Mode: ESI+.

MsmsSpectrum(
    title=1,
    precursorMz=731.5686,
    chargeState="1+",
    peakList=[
    (59.0613,35.1,"C2H7N2+"),
    (67.0552,8.9,"C5H7+"),
    (69.0708,10.1,"C5H9+"),
    (71.0864,11.6,"C5H11+"),
    (81.0708,15.5,"C6H9+"),
    (86.0973,15.5,"C5H12N+"),
    (95.0863,16.5,"C7H11+"),
    (184.0739,100.0),
    (279.2326,25.3,"C18H31O2+"),
    (297.2439,12.6,"C18H33O3+"),
    (339.2902,18.3,"C21H39O3+"),
    (367.3374,20.2,"C27H43+"),
    (399.3643,10.3,"C28H47O+"),
    (403.3140,19.1,"C21H44N2O3P+")
]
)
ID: Likely the lipid SM 35:2;O3 (C40H79N2O7P, [M+H]+). This scan alone may not settle the call. tR 13.9 min.

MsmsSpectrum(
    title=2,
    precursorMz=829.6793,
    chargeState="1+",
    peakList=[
    (59.0613,3.8),
    (60.0817,3.5),
    (86.0972,18.7,"C5H12N+"),
    (125.0002,10.2,"C2H6O4P+"),
    (184.0737,100.0),
    (185.0773,3.8),
    (198.0896,4.2,"C6H17NO4P+"),
    (264.2692,2.2),
    (265.2725,2.5),
    (829.6811,4.4,"C47H94N2O7P+ (precursor)")
]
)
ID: Best ion formula, uncertain: C47H94N2O7P+. tR 13.9 min.

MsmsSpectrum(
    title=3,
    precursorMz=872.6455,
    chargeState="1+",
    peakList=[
    (69.0708,11.0,"C5H9+"),
    (71.0738,4.9),
    (71.0863,4.8,"C5H11+"),
    (83.0863,8.6,"C6H11+"),
    (86.0972,35.1,"C5H12N+"),
    (88.1128,5.0,"C5H14N+"),
    (97.1019,7.1,"C7H13+"),
    (125.0005,8.0),
    (146.9822,19.0,"C2H5NaO4P+"),
    (184.0739,100.0),
    (185.0776,6.5),
    (813.5751,9.1),
    (814.6315,8.0),
    (872.6512,24.9,"C50H92NNaO7P+ (precursor)")
]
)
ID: Best ion formula, uncertain: C50H92NNaO7P+. Another ion of the same compound would help confirm this. tR 13.9 min.

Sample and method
Source: Homo sapiens
Mass spectrometer: Q-Exactive
Preparation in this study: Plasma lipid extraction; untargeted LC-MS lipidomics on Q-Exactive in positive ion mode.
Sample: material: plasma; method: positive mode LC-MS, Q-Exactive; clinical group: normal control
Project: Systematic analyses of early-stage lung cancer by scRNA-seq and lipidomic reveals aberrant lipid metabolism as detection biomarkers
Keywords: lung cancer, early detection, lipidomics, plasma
